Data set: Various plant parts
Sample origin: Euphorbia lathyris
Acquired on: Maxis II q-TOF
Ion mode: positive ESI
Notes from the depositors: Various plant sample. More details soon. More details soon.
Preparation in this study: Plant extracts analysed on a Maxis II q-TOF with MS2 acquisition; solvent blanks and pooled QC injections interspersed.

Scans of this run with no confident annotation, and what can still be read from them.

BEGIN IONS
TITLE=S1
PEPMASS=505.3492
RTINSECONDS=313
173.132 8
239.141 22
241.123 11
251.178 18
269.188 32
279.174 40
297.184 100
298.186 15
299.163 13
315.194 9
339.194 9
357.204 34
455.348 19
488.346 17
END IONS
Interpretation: C30H49O6+; most likely C30H48O6 as [M+H]+. No structure assigned. Much of the strong signal is not assigned to this ion.

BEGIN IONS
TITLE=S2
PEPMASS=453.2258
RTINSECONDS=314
105.033 18 C7H5O+
193.089 8
207.115 12 C16H15+
209.133 8
223.112 8 C16H15O+
225.126 9 C16H17O+
251.144 21
267.173 17 C19H23O+ (C8H10O5 lost)
277.157 12 C20H21O+ (C7H12O5 lost)
285.182 9 C19H25O2+ (C8H8O4 lost)
295.169 37 C20H23O2+ (C7H10O4 lost)
313.179 100 C20H25O3+ (C7H8O3 lost)
314.184 15
453.226 69 C27H33O6+ (precursor)
END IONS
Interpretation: C27H33O6+; most likely C27H32O6 as [M+H]+. No structure assigned.

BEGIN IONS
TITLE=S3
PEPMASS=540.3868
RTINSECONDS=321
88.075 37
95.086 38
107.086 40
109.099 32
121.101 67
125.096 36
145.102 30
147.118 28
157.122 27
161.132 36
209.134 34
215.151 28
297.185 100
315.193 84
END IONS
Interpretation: Tentative composition C30H54NO7+.

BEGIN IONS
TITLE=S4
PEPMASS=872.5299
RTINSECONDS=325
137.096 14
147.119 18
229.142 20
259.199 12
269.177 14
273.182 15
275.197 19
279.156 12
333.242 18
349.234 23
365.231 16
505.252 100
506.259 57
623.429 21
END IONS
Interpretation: By mass alone: 137.096 C9H13O+. No formula scored well. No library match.

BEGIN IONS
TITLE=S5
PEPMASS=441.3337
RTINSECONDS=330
159.117 2
189.164 3
203.142 100 C14H19O+
204.146 14
207.173 6 C14H23O+
217.158 80 C15H21O+
218.162 9
233.192 2
269.229 3
271.235 2
329.246 3
423.325 8 C29H43O2+ (H2O lost)
424.330 3
441.336 12 C29H45O3+ (precursor)
END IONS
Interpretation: C29H45O3+; most likely C29H44O3 as [M+H]+. No structure assigned. Likely class: Prenol lipids.
Possible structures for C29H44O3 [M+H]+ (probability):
  CC1(C)CCC2=C(C1)C1=CCC3C4(C)CCC(O)C(C)(CO)C4CCC3(C)C1(C)CC2=O (in silico) 0.11
  CC1(C)CCC2=C(C1)C1(C)CCC3C(C)(CCC4C(C)(C)C(O)C(O)CC34C)C1=CC2=O 0.04
  other 0.85

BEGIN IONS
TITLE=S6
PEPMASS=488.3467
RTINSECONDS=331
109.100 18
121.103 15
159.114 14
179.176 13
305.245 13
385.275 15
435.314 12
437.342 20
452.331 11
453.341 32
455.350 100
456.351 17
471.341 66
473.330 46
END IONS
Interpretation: By mass alone: 109.100 C8H13+. No formula scored well. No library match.

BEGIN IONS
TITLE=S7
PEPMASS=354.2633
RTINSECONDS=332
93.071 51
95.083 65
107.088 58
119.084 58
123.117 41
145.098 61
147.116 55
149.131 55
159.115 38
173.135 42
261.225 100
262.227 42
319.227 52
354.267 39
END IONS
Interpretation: The ion is C20H36NO4+. Much of the strong signal is not assigned to this ion.

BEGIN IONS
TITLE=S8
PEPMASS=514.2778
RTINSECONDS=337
105.033 29 C7H5O+
237.127 10 C17H17O+
241.123 10
251.180 10
255.139 14
269.189 36 C19H25O+
279.173 32 C20H23O+
297.186 100
298.187 11
315.195 22 C20H27O3+ (C9H13NO4 lost)
419.222 51 C27H31O4+ (C2H9NO3 lost)
437.234 69
438.232 10
479.241 44 C29H35O6+ (H2O + NH3 lost)
END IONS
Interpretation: Tentative composition C29H40NO7+. This ion alone may not settle the call.

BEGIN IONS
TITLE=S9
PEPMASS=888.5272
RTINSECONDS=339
93.073 40
119.088 29
121.100 46
229.142 100 C12H21O4+
241.140 33
259.203 35 C18H27O+
269.175 32 C18H23NO+•
273.184 52 C18H25O2+
275.198 39 C18H27O2+
307.190 29 C18H27O4+
333.243 34 C24H31N+•
347.224 31 C24H29NO+•
349.237 50 C21H33O4+
888.522 36 C45H78NO16+ (precursor)
END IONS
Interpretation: Tentative composition C45H78NO16+.

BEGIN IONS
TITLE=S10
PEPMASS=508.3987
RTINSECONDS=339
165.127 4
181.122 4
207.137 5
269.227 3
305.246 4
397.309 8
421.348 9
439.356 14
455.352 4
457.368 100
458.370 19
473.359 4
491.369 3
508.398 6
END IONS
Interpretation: C30H54NO5+; most likely C30H50O5 as [M+NH4]+. No structure assigned.

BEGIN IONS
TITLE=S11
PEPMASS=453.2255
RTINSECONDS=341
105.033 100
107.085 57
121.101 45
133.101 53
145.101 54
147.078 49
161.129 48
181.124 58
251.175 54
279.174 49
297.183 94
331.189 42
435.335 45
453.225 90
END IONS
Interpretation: Tentative composition C27H33O6+.

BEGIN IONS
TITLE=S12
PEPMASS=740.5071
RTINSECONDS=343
121.100 9
149.092 5
177.093 4
229.122 10 C15H17O2+
241.121 8 C16H17O2+
269.189 47 C19H25O+
279.173 18 C20H23O+
289.245 5
297.183 100 C20H25O2+
298.182 8
357.199 16
358.207 5
374.225 9
384.309 8 C22H42NO4+
END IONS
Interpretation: Tentative composition C44H70NO8+.

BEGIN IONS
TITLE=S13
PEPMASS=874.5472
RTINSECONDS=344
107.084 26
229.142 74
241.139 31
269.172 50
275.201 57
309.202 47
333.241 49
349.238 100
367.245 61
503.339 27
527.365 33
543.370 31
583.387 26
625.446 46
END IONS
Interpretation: By mass alone: 107.084 C8H11+. No formula scored well. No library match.

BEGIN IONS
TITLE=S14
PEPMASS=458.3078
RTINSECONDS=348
109.100 32 C8H13+
165.127 20 C11H17O+
203.143 20 C14H19O+
261.218 30
351.226 20
369.240 53 C24H33O3+ (H11NO4 lost)
387.249 43 C24H35O4+ (H9NO3 lost)
405.262 73 C24H37O5+ (2 H2O + NH3 lost)
421.330 22
422.353 21
423.272 100 C24H39O6+ (H2O + NH3 lost)
439.353 33
440.354 38
441.329 26
END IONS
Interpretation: Tentative composition C24H44NO7+.

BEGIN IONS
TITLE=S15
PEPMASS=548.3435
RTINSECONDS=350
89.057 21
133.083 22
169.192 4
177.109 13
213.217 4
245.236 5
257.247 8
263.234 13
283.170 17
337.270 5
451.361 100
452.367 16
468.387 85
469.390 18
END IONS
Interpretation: Tentatively CCCCCCCCCCCCOCCOCCOCCOCCOCCOCCOS(=O)(=O)O or a related isomer (C24H50O10S, [M+NH4]+).

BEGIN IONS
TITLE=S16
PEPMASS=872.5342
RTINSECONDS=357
133.100 32
159.117 36
171.101 43 C9H15O3+
229.141 100 C12H21O4+
269.174 38 C15H25O4+
273.185 36 C18H25O2+
275.199 35 C18H27O2+
291.191 39
333.241 48 C21H33O3+
347.219 40 C21H31O4+
349.232 43
365.229 69 C21H33O5+
623.430 55 C32H63O11+
641.449 45 C35H63NO9+•
END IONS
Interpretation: Tentative composition C45H78NO15+.

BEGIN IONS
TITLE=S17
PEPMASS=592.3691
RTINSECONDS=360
89.059 14 C4H9O2+
117.090 6 C6H13O2+
133.085 40
147.117 5
177.112 34 C8H17O4+
213.221 6 C14H29O+
221.138 8 C10H21O5+
257.249 15
301.271 8 C18H37O3+
327.195 18
495.388 95 C26H55O8+ (H3NO3S lost)
496.400 8
512.414 100
513.424 15
END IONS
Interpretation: Tentative composition C26H58NO11S+. Likely class: Organic sulfuric acids and derivatives.

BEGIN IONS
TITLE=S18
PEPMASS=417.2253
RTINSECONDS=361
121.101 13
189.091 35 C12H13O2+
203.107 12
213.127 26 C15H17O+
215.103 9
229.121 18 C15H17O2+ (C9H16O4 lost)
241.122 100 C16H17O2+ (C8H16O4 lost)
241.156 18 C17H21O+ (C7H12O5 lost)
242.126 10
255.137 20 C17H19O2+ (C7H14O4 lost)
269.188 23 C19H25O+ (C5H8O5 lost)
279.171 11
297.183 82 C20H25O2+ (C4H8O4 lost)
315.195 14 C20H27O3+ (C4H6O3 lost)
END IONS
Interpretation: C24H33O6+; most likely C24H32O6 as [M+H]+. No structure assigned.

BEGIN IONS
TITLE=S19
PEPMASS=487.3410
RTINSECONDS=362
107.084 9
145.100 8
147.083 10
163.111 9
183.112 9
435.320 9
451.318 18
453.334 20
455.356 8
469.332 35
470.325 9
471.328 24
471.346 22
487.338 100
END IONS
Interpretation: The ion is C30H47O5+.

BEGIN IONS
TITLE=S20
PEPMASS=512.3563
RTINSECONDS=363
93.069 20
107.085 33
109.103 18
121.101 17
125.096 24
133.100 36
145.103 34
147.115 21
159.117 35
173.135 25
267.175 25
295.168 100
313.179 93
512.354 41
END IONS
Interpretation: Tentative composition C28H50NO7+. A better scan would help confirm this.

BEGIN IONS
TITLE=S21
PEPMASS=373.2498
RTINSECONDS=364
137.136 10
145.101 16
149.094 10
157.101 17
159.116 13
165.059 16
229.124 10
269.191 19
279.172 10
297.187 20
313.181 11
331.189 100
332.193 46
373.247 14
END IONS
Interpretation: By mass alone: 159.116 C12H15+, 157.101 C12H13+, 145.101 C11H13+. No formula scored well. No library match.

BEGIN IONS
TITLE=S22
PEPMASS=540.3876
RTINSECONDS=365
93.070 18 C7H9+
105.069 23 C8H9+
107.085 32 C8H11+
109.100 34 C8H13+
119.086 20 C9H11+
121.099 20
133.101 16
135.118 25
147.118 25
159.115 20 C12H15+
173.132 24 C13H17+
175.149 22
271.240 100 C20H31+
289.251 22 C20H33O+
END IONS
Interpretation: C30H54NO7+; most likely C30H50O7 as [M+NH4]+. No structure assigned.

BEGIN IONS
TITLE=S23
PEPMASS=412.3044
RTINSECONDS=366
81.072 57
93.068 64
95.049 53 C6H7O+
107.085 100 C8H11+
119.085 50 C9H11+
121.103 44
125.095 55 C8H13O+
133.101 62
135.117 68 C10H15+
145.104 55
159.116 83 C12H15+
161.129 51
175.146 76
193.048 43 C10H9O4+
END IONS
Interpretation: C23H42NO5+; most likely C23H38O5 as [M+NH4]+. No structure assigned.

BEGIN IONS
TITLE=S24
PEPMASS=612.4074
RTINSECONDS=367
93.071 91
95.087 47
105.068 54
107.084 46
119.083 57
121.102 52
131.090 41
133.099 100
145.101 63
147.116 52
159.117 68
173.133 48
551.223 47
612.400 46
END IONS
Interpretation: Tentative composition C33H58NO9+. A better scan would help confirm this.

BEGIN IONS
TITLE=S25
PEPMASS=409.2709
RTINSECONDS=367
107.084 31 C8H11+
119.086 50 C9H11+
121.101 29
131.085 37 C10H11+
145.102 68
157.098 57
159.118 51
167.107 100
171.115 41 C13H15+
173.128 37
197.131 42 C15H17+
211.147 31 C16H19+ (C11H18O3 lost)
373.251 64 C27H33O+ (2 H2O lost)
391.258 74 C27H35O2+ (H2O lost)
END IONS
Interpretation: The ion is C27H37O3+.

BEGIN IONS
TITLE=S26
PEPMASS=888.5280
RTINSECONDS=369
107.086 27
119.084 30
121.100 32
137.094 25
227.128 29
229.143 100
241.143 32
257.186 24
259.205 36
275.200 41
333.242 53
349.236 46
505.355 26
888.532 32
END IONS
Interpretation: By mass alone: 119.084 C9H11+, 107.086 C8H11+. No formula scored well. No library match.

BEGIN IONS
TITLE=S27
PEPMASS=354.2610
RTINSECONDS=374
107.085 12 C8H11+
109.100 17 C8H13+
131.085 12 C10H11+
133.098 14
145.099 11
182.116 37 C10H16NO2+ (C10H20O2 lost)
183.104 18 C13H13N+•
183.112 17
200.125 62
224.125 41
242.139 66 C12H20NO4+ (C8H16 lost)
263.237 15 C18H31O+ (C2H5NO3 lost)
312.252 78 C18H34NO3+ (C2H2O lost)
354.262 100 C20H36NO4+ (precursor)
END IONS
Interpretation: The ion is C20H36NO4+. A better scan would help confirm this.

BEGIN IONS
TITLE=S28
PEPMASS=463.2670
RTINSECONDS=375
161.095 19 C11H13O+
173.095 25 C12H13O+
173.132 17 C13H17+
183.116 17 C14H15+
199.113 16
201.124 20
213.127 21 C15H17O+
267.172 19 C19H23O+ (C7H16O6 lost)
269.188 37 C19H25O+ (C7H14O6 lost)
279.171 34
297.184 100 C20H25O2+ (C6H14O5 lost)
315.194 56 C20H27O3+ (C6H12O4 lost)
375.215 78 C22H31O5+ (C4H8O2 lost)
463.267 21 C26H39O7+ (precursor)
END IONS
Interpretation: Tentative composition C26H39O7+.

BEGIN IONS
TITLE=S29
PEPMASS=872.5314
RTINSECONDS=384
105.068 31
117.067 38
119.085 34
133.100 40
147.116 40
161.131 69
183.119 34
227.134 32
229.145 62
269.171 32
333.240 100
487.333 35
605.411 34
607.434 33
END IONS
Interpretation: By mass alone: 147.116 C11H15+, 119.085 C9H11+. No formula scored well. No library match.
